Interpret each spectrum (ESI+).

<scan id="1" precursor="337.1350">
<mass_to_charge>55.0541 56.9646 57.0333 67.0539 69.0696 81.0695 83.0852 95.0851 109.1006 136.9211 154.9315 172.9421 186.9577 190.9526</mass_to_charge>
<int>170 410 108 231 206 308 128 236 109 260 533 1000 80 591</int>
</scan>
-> Fragments with one fitting formula: 109.1006 C8H13+, 95.0851 C7H11+, 83.0852 C6H11+, 81.0695 C6H9+, 69.0696 C5H9+, 67.0539 C5H7+, 57.0333 C3H5O+, 55.0541 C4H7+. Formula: undetermined. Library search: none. tR 897 s.

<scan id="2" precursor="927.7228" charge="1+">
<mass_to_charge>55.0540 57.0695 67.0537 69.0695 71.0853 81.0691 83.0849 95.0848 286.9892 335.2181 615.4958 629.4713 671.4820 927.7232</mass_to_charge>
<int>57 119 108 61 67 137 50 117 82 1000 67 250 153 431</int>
<label>"C4H7+" "C4H9+" "C5H7+" "C5H9+" "C5H11+" "C6H9+" "C6H11+" "C7H11+" "" "" "C39H67O5+" "" "C39H68NaO7+" "precursor"</label>
</scan>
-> Best ion formula, uncertain: C55H100NaO9+. tR 897 s.

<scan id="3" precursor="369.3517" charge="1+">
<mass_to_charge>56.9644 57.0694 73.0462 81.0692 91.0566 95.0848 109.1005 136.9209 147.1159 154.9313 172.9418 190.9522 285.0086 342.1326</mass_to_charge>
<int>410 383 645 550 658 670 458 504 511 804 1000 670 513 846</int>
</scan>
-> Composition C27H45+; not identified further. Some main peaks are unassigned, so the spectrum may be mixed. tR 889 s.

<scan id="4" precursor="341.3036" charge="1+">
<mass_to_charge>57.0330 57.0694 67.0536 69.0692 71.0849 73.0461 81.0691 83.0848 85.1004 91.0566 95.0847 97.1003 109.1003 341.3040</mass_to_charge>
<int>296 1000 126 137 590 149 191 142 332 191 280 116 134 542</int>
<label>"C3H5O+" "C4H9+" "C5H7+" "C5H9+" "C5H11+" "" "C6H9+" "C6H11+" "C6H13+" "" "C7H11+" "C7H13+" "C8H13+" "precursor"</label>
</scan>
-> Likely the lipid MG 18:0 (C21H42O4, [M+H-H2O]+). (p = 0.81). tR 892 s.

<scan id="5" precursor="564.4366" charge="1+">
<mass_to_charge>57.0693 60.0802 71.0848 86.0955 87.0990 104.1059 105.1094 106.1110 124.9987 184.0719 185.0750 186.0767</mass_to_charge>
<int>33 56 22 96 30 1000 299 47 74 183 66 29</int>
<label>"" "C3H10N+" "" "C5H12N+" "" "C5H14NO+" "" "" "C2H6O4P+" "C5H15NO4P+" "" ""</label>
</scan>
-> C30H63NO6P+; most likely C30H62NO6P as [M+H]+. No structure assigned. Likely class: Glycerophospholipids. (p = 0.91). tR 889 s.

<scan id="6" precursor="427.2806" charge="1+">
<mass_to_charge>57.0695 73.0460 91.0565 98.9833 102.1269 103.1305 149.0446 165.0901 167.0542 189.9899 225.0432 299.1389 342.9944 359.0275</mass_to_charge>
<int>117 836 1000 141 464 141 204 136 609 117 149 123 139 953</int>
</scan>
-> Composition C25H40NaO4+; not identified further. This ion alone may not settle the call. Some main peaks are unassigned, so the spectrum may be mixed. tR 891 s.

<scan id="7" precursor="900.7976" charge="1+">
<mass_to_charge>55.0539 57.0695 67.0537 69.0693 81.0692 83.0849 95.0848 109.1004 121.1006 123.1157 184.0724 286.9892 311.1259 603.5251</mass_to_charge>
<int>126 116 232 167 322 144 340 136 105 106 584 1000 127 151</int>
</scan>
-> Fragments with one fitting formula: 123.1157 C9H15+, 121.1006 C9H13+, 109.1004 C8H13+, 95.0848 C7H11+, 83.0849 C6H11+, 81.0692 C6H9+, 69.0693 C5H9+, 67.0537 C5H7+, 57.0695 C4H9+, 55.0539 C4H7+. Formula: undetermined. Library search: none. tR 892 s.

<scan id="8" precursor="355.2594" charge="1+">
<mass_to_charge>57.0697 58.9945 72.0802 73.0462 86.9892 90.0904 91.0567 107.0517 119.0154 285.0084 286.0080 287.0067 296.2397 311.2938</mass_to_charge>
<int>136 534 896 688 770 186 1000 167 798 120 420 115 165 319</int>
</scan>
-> Composition C22H36NaO2+; not identified further. This ion alone may not settle the call. Some main peaks are unassigned, so the spectrum may be mixed. tR 894 s.

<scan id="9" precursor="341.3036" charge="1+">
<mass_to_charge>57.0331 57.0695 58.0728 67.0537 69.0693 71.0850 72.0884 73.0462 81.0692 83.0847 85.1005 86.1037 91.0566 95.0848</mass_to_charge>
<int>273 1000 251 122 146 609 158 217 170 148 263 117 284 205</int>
<label>"C3H5O+" "C4H9+" "" "C5H7+" "C5H9+" "C5H11+" "" "" "C6H9+" "C6H11+" "C6H13+" "" "" "C7H11+"</label>
</scan>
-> Likely the lipid MG 18:0 (C21H42O4, [M+H-H2O]+). (p = 0.81). tR 893 s.

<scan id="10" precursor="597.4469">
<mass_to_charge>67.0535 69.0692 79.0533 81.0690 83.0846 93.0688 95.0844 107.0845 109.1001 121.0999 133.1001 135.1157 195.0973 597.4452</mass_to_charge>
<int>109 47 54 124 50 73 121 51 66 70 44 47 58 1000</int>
<label>"C5H7+" "C5H9+" "C6H7+" "C6H9+" "C6H11+" "C7H9+" "C7H11+" "C8H11+" "C8H13+" "C9H13+" "C10H13+" "C10H15+" "C9H16NaO3+" "precursor"</label>
</scan>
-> C36H62NaO5+; most likely C36H62O5 as [M+Na]+. No structure assigned. (p = 0.75). tR 893 s.
Ranked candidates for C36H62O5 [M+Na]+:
- CCCCCC=CCC=CCCCCCCCC(=O)OOOC(=O)CCCCCCCC=CCC=CCCCCC: 0.07
- CCC=CCC=CCC(O)CCCCCCCCC(=O)OC(CC=CCC=CCC)CCCCCCCCC(=O)O: 0.03
- not listed: 0.90

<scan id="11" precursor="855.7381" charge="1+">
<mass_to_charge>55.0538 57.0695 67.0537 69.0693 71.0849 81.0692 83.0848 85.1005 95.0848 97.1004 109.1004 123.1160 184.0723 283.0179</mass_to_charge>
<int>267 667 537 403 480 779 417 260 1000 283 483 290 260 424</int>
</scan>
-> Fragments with one fitting formula: 123.1160 C9H15+, 109.1004 C8H13+, 97.1004 C7H13+, 95.0848 C7H11+, 85.1005 C6H13+, 83.0848 C6H11+, 81.0692 C6H9+, 71.0849 C5H11+, 69.0693 C5H9+, 67.0537 C5H7+, 57.0695 C4H9+, 55.0538 C4H7+. Formula: undetermined. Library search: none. tR 893 s.

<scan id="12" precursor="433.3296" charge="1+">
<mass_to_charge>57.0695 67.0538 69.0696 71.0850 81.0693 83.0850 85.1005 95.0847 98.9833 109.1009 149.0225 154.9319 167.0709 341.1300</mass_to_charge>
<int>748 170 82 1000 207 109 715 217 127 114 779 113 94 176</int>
<label>"C4H9+" "C5H7+" "C5H9+" "C5H11+" "C6H9+" "C6H11+" "C6H13+" "C7H11+" "" "C8H13+" "C8H5O3+" "" "" ""</label>
</scan>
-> Tentatively CCCCCCCCCCOC(=O)c1ccccc1C(=O)OCCC(C)CC(C)(C)C or a related isomer (C27H44O4, [M+H]+). Likely class: Benzene and substituted derivatives. (p = 0.52). tR 894 s.

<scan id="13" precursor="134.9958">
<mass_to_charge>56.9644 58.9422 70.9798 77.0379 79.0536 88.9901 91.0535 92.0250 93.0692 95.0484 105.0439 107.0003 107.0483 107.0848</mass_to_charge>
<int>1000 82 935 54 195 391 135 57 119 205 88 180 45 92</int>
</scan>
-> Reads as calcium adduct ion (CaC2H7O4+). (p = 0.93). tR 889 s.

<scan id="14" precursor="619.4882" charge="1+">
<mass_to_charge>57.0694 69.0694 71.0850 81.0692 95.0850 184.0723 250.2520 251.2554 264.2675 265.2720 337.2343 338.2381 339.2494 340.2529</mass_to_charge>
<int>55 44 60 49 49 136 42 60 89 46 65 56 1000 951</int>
<label>"C4H9+" "C5H9+" "C5H11+" "C6H9+" "C7H11+" "C9H12O4+•" "" "" "" "" "C20H33O4+" "" "" ""</label>
</scan>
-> Best ion formula, uncertain: C36H68NaO6+. tR 891 s.

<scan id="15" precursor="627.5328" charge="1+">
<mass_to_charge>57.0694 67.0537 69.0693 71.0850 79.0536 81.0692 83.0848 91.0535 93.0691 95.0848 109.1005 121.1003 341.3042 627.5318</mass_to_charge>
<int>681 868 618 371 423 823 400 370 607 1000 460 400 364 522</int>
<label>"C4H9+" "C5H7+" "C5H9+" "C5H11+" "C6H7+" "C6H9+" "C6H11+" "C7H7+" "C7H9+" "C7H11+" "C8H13+" "C9H13+" "" "precursor"</label>
</scan>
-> C41H71O4+; most likely C41H72O5 as [M+H-H2O]+. No structure assigned. Likely class: Glycerolipids. (p = 0.86). tR 897 s.

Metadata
Species: Homo sapiens
Instrument: Orbitrap Fusion Lumos
Study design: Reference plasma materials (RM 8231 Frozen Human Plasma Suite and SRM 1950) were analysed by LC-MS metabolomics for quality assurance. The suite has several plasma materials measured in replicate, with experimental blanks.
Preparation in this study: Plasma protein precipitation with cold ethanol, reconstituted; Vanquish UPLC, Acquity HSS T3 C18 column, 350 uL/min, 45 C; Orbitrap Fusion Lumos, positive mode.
Material: plasma (NIST SRM 1950)
Extract: cold ethanol protein precipitation
Method: C18 HSS T3, positive mode
Project: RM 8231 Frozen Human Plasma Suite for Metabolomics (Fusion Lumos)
